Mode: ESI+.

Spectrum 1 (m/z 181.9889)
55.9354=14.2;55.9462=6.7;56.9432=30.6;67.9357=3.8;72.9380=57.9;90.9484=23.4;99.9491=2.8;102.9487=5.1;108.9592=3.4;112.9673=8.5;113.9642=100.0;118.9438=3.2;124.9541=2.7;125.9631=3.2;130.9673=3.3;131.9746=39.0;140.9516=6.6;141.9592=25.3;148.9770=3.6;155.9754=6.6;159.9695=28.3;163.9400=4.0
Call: Likely inorganic or metal-containing ion. Retention 2 s.

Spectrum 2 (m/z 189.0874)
56.0505=68.6 [C3H6N+];58.0661=19.9 [C3H8N+];70.0660=5.9 [C4H8N+];74.0608=4.3 [C3H8NO+];102.0556=100.0 [C4H8NO2+ loss of C3H5NO2];114.0556=2.2;130.0740=3.0;143.0819=3.2;189.0875=18.8 [C7H13N2O4+ precursor]
Call: Tentatively 2-[3-(carboxymethyl)imidazolidin-1-yl]acetic acid, O=C(O)CN1CCN(CC(=O)O)C1 (C7H12N2O4, [M+H]+). Retention 98 s.
Chance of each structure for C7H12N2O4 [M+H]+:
2-[3-(carboxymethyl)imidazolidin-1-yl]acetic acid, O=C(O)CN1CCN(CC(=O)O)C1 (0.62)
other (0.38)

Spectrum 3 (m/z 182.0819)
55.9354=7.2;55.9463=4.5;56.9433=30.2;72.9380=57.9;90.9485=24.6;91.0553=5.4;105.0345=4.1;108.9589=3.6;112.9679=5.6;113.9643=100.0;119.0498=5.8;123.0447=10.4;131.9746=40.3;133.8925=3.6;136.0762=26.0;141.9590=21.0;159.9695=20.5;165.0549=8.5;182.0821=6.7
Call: Composition C9H12NO3+; not identified further. Some main peaks are unassigned, so the spectrum may be mixed. Retention 255 s.

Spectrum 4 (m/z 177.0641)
55.9354=67.5;56.0505=100.0 [C3H6N+];59.0501=6.0 [C3H7O+];71.0501=10.2 [C4H7O+];72.9381=8.7;88.0223=6.7;88.9696=9.4;90.9487=10.8;97.0086=7.4;102.0557=99.9 [C4H8NO2+ loss of C3H2NNa];113.0606=8.3 [C6H9O2+ loss of CHN2Na];123.0449=6.8 [C7H7O2+ loss of H3N2Na];125.0028=8.8;125.9617=6.8;126.0066=6.3;128.9512=38.0;132.0812=5.5;135.9459=15.2;146.9617=23.1;153.9564=12.0;160.0760=40.9;177.0649=18.2 [C7H10N2NaO2+ precursor]
Call: Likely N-N--Methylenebisacrylamide, C=CC(=O)NCNC(=O)C=C (C7H10N2O2, [M+Na]+). This ion alone may not settle the call. Retention 259 s.

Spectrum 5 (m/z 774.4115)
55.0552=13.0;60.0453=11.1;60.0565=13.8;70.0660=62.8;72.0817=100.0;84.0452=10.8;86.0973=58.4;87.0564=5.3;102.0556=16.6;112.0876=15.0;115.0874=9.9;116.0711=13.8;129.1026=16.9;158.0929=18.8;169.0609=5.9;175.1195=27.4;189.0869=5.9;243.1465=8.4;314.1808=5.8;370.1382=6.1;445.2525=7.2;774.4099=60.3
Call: By mass alone: 158.0929 C6H12N3O2+, 116.0711 C5H10NO2+, 115.0874 C5H11N2O+, 112.0876 C5H10N3+, 102.0556 C4H8NO2+, 87.0564 C3H7N2O+, 86.0973 C5H12N+, 84.0452 C4H6NO+, 72.0817 C4H10N+, 70.0660 C4H8N+, 60.0453 C2H6NO+, 55.0552 C4H7+. Often a marker: 86.0973 (leucine or isoleucine immonium), 70.0660 (proline immonium); isomers are possible. Formula: undetermined. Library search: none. Retention 261 s.

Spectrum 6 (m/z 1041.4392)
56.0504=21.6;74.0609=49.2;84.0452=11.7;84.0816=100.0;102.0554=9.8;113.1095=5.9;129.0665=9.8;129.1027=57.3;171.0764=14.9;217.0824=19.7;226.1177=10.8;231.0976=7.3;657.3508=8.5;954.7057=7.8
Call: By mass alone: 129.0665 C5H9N2O2+, 102.0554 C4H8NO2+, 84.0816 C5H10N+, 84.0452 C4H6NO+, 74.0609 C3H8NO+, 56.0504 C3H6N+. Often a marker: 84.0816 (lysine or pipecolate immonium); isomers are possible. Formula: undetermined. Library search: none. Retention 273 s.

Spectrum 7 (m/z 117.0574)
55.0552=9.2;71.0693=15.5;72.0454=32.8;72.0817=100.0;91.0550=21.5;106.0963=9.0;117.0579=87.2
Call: By mass alone: 55.0552 C4H7+. Formula: undetermined. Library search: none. Retention 276 s.

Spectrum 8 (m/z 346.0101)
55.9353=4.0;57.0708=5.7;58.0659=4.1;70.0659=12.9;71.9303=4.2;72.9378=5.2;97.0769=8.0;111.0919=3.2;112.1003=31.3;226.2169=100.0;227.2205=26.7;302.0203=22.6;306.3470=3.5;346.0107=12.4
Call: By mass alone: 97.0769 C5H9N2+, 70.0659 C4H8N+, 57.0708 C4H9+. Formula: undetermined. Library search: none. Retention 423 s.

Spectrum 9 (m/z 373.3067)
55.0551=4.2 [C4H7+];57.0707=10.6 [C4H9+];81.0709=3.4;94.9342=3.3;105.0707=3.8;106.9987=3.4;119.0862=4.0;125.8494=3.9;133.1021=4.3 [C10H13+];254.2483=100.0 [C16H32NO+];355.2638=19.3;373.3112=42.0 [C20H41N2O4+ precursor]
Call: Tentatively CCCCCCCCCCCCCC(=O)NCCN(CCO)CC(=O)O or a related isomer (C20H40N2O4, [M+H]+). Retention 505 s.
Chance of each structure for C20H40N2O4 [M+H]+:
CCCCCCCCCCCCCC(=O)NCCN(CCO)CC(=O)O (0.63)
CCCCCCCCCCCC(=O)N(CC)CCN(CCO)CC(=O)O (0.05)
other (0.32)

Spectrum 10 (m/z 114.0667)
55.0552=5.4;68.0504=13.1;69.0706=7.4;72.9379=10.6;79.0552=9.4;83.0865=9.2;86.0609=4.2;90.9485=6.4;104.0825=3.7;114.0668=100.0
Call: Composition C4H8N3O+; not identified further. Retention 644 s.

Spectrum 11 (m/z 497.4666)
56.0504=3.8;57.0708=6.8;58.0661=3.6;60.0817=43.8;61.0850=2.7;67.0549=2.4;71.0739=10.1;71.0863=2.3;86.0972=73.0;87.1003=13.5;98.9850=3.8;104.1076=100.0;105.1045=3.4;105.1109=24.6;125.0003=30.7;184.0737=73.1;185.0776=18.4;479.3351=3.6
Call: By mass alone: 104.1076 C5H14NO+, 86.0972 C5H12N+, 60.0817 C3H10N+, 57.0708 C4H9+. Often a marker: 104.1076 (choline); isomers are possible. Formula: undetermined. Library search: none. Retention 653 s.

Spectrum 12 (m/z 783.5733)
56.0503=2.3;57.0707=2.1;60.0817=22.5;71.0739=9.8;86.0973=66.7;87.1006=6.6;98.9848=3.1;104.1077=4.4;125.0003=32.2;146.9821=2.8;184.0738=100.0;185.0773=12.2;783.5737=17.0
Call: Tentative composition C42H82NNaO8P+. What was isolated is the M+1 isotope of that ion. Retention 765 s.

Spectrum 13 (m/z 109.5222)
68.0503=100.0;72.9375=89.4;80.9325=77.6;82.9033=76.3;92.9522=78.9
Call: Likely inorganic or metal-containing ion. Retention 862 s.

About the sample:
Species: Mus musculus domesticus
Mass spectrometer: Q Exactive
Study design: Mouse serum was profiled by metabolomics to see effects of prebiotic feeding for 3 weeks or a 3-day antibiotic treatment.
Sample metadata: material: serum
Title: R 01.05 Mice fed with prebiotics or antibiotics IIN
